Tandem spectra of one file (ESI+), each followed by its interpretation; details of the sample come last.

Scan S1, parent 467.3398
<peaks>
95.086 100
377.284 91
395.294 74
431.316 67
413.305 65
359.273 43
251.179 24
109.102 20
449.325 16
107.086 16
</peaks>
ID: Main product ions: 395.294 C27H39O2+, 377.284 C27H37O+, 95.086 C7H11+. Ion C27H47O6+, likely [M+H]+ of C27H46O6; structure open. Class: Steroids and steroid derivatives. (p = 0.80). It comes off at 288 s.

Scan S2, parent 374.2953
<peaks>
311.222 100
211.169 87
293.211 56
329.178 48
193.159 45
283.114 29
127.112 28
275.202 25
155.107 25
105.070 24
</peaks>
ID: By mass alone: 105.070 C8H9+. It comes off at 291 s.

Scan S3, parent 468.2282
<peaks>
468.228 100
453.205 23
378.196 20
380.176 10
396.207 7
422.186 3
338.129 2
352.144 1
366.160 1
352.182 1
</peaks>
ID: Mass differences fit C2H6O to 422.186. Tentative composition C29H30N3O3+. (p = 0.58). It comes off at 293 s.

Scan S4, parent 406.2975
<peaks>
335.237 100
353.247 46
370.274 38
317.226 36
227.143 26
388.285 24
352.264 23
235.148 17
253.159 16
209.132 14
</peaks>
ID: Main product ions: 370.274 C24H36NO2+, 353.247 C24H33O2+, 335.237 C24H31O+, 317.226 C24H29+. Ion C24H40NO4+, likely [M+H]+ of C24H39NO4; structure open. Class: Steroids and steroid derivatives. (p = 0.86). It comes off at 306 s.
Possible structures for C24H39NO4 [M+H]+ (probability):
  CC(CCC(N)=O)C1CCC2C3C(=O)CC4CC(O)CCC4(C)C3CC(O)C12C (in silico) 0.15
  none of these 0.85

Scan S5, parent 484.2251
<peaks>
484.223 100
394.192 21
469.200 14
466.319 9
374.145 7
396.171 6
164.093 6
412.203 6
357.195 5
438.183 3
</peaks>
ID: Mass differences fit C2H6O to 438.183. It comes off at 284 s.

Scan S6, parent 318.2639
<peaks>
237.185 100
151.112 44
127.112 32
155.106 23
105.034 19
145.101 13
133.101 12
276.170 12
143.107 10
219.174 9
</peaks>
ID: Fragment formulas: 237.185 C15H25O2+, 155.106 C9H15O2+, 151.112 C10H15O+, 145.101 C11H13+, 127.112 C8H15O+, 105.034 C7H5O+. Ion C17H36NO4+, likely [M+NH4]+ of C17H32O4; structure open. (p = 0.83). It comes off at 263 s.

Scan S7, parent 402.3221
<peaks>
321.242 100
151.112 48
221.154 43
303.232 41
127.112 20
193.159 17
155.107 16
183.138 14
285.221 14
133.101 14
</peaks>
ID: Tentative composition C22H44NO5+. This scan alone may not settle the call. (p = 0.87). It comes off at 310 s.

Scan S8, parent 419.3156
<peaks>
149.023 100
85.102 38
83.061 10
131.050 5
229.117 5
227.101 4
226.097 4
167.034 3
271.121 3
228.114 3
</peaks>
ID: Main product ions: 149.023 C8H5O3+, 131.050 C9H7O+, 85.102 C6H13+. Ion C26H43O4+, likely [M+H]+ of C26H42O4; structure open. Class: Benzene and substituted derivatives. (p = 0.96). It comes off at 303 s.
Possible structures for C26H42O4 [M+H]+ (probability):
  Diisononyl phthalate, CC(C)CCCCCCOC(=O)c1ccccc1C(=O)OCCCCCCC(C)C 0.30
  Bis(3,5,5-trimethylhexyl) phthalate, CC(CCOC(=O)c1ccccc1C(=O)OCCC(C)CC(C)(C)C)CC(C)(C)C 0.06
  Dinonyl phthalate, CCCCCCCCCOC(=O)c1ccccc1C(=O)OCCCCCCCCC 0.05
  none of these 0.59

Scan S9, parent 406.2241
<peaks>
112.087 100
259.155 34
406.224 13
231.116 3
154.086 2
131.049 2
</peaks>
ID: Fragment formulas: 259.155 C14H19N4O+, 112.087 C5H10N3+. Tentative composition C23H28N5O2+. (p = 0.51). It comes off at 269 s.

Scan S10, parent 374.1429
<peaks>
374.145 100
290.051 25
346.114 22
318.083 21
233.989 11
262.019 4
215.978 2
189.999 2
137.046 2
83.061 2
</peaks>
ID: By mass alone: 83.061 C4H7N2+. It comes off at 258 s.

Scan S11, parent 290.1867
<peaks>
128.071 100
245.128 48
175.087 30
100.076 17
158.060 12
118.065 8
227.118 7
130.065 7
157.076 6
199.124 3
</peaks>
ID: Mass differences fit C2H7N to 245.128. Tentative composition C16H24N3O2+. (p = 0.76). It comes off at 288 s.

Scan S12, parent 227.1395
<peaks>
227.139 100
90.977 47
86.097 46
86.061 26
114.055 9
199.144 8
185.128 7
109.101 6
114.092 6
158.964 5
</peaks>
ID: Mass differences fit CO to 199.144, C2H2O to 185.128. Assigned ions: 199.144 C10H19N2O2+, 114.055 C5H8NO2+, 86.097 C5H12N+, 86.061 C4H8NO+. Composition C11H19N2O3+; not identified further. (p = 0.98). It comes off at 300 s.

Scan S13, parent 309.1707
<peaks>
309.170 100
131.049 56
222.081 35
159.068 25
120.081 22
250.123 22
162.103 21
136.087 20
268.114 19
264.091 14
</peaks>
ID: Assigned ions: 250.123 C17H16NO+, 131.049 C9H7O+, 120.081 C8H10N+. Ion C18H21N4O+, likely [M+H]+ of C18H20N4O; structure open. Class: Cinnamic acids and derivatives. (p = 0.73). It comes off at 287 s.

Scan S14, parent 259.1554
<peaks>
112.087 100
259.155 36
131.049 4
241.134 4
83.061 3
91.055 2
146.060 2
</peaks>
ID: Ion C14H19N4O+, likely [M+H]+ of C14H18N4O; structure open. (p = 0.70). It comes off at 261 s.
Possible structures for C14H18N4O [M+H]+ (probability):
  2-amino-N-[2-(1H-imidazol-5-yl)ethyl]-3-phenylpropanamide, NC(Cc1ccccc1)C(=O)NCCc1cnc[nH]1 0.22
  3-amino-N-[2-(1H-imidazol-5-yl)ethyl]-3-phenylpropanamide, NC(CC(=O)NCCc1cnc[nH]1)c1ccccc1 0.04
  none of these 0.74

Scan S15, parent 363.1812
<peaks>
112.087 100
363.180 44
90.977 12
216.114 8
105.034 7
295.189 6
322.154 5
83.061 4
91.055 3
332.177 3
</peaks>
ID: Tentative formulas, best first: C21H23N4O2+ 0.40. It comes off at 271 s.

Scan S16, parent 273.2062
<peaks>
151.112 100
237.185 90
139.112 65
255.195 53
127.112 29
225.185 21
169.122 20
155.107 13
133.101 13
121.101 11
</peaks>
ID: Mass differences fit H2O to 255.195, 2 H2O to 237.185. Fragments: 255.195 C15H27O3+, 237.185 C15H25O2+, 225.185 C14H25O2+, 169.122 C10H17O2+, 139.112 C9H15O+, 127.112 C8H15O+. Ion C15H29O4+, likely [M+H]+ of C15H28O4; structure open. (p = 0.85). It comes off at 276 s.

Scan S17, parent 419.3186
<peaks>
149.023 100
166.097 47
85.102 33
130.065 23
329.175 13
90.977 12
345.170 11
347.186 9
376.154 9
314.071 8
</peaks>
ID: Composition C26H43O4+; not identified further. This scan alone may not settle the call. (p = 0.94). It comes off at 269 s.

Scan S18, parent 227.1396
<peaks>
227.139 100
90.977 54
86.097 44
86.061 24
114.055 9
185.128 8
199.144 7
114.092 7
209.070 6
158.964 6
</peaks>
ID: Mass differences fit CO to 199.144, C2H2O to 185.128. Assigned ions: 185.128 C9H17N2O2+, 114.055 C5H8NO2+, 86.097 C5H12N+, 86.061 C4H8NO+. Composition C11H19N2O3+; not identified further. Class: Carboxylic acids and derivatives. (p = 0.98). It comes off at 290 s.

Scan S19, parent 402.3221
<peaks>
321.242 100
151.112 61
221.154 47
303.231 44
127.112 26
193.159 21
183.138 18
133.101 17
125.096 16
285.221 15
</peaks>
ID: Composition C22H44NO5+; not identified further. This scan alone may not settle the call. (p = 0.93). It comes off at 304 s.

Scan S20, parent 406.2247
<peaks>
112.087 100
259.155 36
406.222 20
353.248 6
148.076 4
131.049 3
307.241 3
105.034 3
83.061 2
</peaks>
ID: Tentative composition C23H28N5O2+. (p = 0.51). It comes off at 274 s.

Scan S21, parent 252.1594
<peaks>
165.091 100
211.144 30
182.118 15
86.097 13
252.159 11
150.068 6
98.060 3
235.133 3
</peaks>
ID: Tentatively N-[2-(3,4-dimethoxyphenyl)ethyl]-2-methylpropanamide, COc1ccc(CCNC(=O)C(C)C)cc1OC or a related isomer (C14H21NO3, [M+H]+). Class: Benzene and substituted derivatives. (p = 0.50). It comes off at 277 s.
Possible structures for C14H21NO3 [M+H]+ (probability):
  N-[2-(3,4-dimethoxyphenyl)ethyl]-2-methylpropanamide, COc1ccc(CCNC(=O)C(C)C)cc1OC 0.34
  N-[2-(3,4-dimethoxyphenyl)ethyl]butanamide, CCCC(=O)NCCc1ccc(OC)c(OC)c1 0.31
  none of these 0.35

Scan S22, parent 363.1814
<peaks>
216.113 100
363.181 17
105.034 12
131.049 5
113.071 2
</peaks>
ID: Tentative composition C21H23N4O2+. (p = 0.58). It comes off at 293 s.

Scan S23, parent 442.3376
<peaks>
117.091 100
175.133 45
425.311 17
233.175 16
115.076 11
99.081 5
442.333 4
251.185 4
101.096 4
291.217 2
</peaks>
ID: Mass differences fit NH3 to 425.311. [M+NH4]+ of C21H44O8, probably PPG (7), CC(O)COC(C)COC(C)COC(C)COC(C)COC(C)COC(C)CO. Class: Organooxygen compounds. (p = 0.76). It comes off at 305 s.
Possible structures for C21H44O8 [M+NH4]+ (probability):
  PPG (7), CC(O)COC(C)COC(C)COC(C)COC(C)COC(C)COC(C)CO 0.76
  CC(O)COCC(C)OCC(C)OCC(C)OCC(C)OCC(C)OCC(C)O 0.04
  none of these 0.20

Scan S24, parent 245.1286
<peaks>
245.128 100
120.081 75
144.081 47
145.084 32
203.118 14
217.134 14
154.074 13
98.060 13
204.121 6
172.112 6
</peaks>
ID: Mass differences fit CO to 217.134, C2H2O to 203.118. Likely cyclo(L-Phe-D-Pro), O=C1NC(Cc2ccccc2)C(=O)N2CCCC12 or a close isomer (C14H16N2O2, [M+H]+). Class: Carboxylic acids and derivatives. (p = 0.76). It comes off at 262 s.
Possible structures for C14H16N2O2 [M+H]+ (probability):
  cyclo(L-Phe-D-Pro), O=C1NC(Cc2ccccc2)C(=O)N2CCCC12 0.76
  none of these 0.24

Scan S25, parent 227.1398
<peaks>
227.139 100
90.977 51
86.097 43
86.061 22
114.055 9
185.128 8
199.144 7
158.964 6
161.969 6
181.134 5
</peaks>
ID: Mass differences fit CO to 199.144, C2H2O to 185.128. Composition C11H19N2O3+; not identified further. Class: Carboxylic acids and derivatives. (p = 0.98). It comes off at 306 s.

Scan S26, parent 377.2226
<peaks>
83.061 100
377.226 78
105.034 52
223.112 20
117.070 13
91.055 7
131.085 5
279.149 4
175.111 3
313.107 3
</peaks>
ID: By mass alone: 117.070 C9H9+, 91.055 C7H7+, 83.061 C4H7N2+. Tentative formulas, best first: C24H29N2O2+ 0.88. The first would be C24H28N2O2 as [M+H]+. It comes off at 291 s.

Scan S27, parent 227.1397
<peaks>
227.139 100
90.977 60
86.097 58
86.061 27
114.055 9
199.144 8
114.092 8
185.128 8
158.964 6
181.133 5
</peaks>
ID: Mass differences fit CO to 199.144, C2H2O to 185.128. Peaks explained: 199.144 C10H19N2O2+, 114.055 C5H8NO2+, 86.097 C5H12N+, 86.061 C4H8NO+. Composition C11H19N2O3+; not identified further. Class: Carboxylic acids and derivatives. (p = 0.98). It comes off at 277 s.

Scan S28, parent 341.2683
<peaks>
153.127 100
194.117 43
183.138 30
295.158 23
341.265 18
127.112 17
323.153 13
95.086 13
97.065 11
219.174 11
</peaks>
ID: Tentative composition C20H37O4+. (p = 0.83). It comes off at 313 s.

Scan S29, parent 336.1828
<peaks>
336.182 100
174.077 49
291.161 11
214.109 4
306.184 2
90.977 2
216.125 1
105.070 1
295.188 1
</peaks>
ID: Mass differences fit CH3NO to 291.161. It comes off at 274 s.

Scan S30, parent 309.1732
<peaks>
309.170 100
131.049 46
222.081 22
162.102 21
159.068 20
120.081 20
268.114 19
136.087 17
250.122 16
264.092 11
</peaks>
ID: Ion C18H21N4O+, likely [M+H]+ of C18H20N4O; structure open. Class: Cinnamic acids and derivatives. (p = 0.74). It comes off at 287 s.

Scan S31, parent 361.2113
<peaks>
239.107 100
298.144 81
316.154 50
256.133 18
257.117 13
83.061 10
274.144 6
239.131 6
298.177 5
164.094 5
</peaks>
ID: Mass differences fit C2H7N to 316.154. By mass alone: 83.061 C4H7N2+. It comes off at 258 s.

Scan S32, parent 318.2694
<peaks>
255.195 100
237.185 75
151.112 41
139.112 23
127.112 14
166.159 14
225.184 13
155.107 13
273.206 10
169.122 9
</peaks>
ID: Not annotated. It comes off at 280 s.

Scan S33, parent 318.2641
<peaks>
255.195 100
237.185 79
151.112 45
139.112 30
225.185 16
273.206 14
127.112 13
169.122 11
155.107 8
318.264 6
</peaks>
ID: Mass differences fit C2H7N to 273.206. Assigned ions: 273.206 C15H29O4+, 255.195 C15H27O3+, 237.185 C15H25O2+, 225.185 C14H25O2+, 151.112 C10H15O+, 139.112 C9H15O+. Ion C17H36NO4+, likely [M+NH4]+ of C17H32O4; structure open. (p = 0.85). It comes off at 275 s.

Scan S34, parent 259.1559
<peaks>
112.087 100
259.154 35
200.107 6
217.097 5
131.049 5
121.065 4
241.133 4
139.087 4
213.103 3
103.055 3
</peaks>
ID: Fragment formulas: 200.107 C13H14NO+, 131.049 C9H7O+, 112.087 C5H10N3+. Ion C14H19N4O+, likely [M+H]+ of C14H18N4O; structure open. (p = 0.70). It comes off at 268 s.
Possible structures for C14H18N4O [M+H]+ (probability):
  2-amino-N-[2-(1H-imidazol-5-yl)ethyl]-3-phenylpropanamide, NC(Cc1ccccc1)C(=O)NCCc1cnc[nH]1 0.21
  3-amino-N-[2-(1H-imidazol-5-yl)ethyl]-3-phenylpropanamide, NC(CC(=O)NCCc1cnc[nH]1)c1ccccc1 0.04
  none of these 0.75

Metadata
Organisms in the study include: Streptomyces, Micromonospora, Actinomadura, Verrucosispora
Instrument: Q Exactive
Run details: method: Q Exactive, C18, positive mode; medium: medium A1; time: 7 days; strain: PTE-031; material: bacterial culture crude extract; extract: ethyl acetate
Dataset: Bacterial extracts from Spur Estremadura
